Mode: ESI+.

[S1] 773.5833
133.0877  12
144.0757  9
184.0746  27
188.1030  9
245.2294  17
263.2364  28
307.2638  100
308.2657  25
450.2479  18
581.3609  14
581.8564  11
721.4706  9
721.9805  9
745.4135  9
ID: Unassigned. It comes off at 669 s.

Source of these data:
Instrument: maXis
Method: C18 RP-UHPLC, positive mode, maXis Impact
Run type: blank
Data set: GFOP - Food - Plate15 grain
Keywords: Global FoodOmics, GFOP, food, grain, metabolome, microbiome
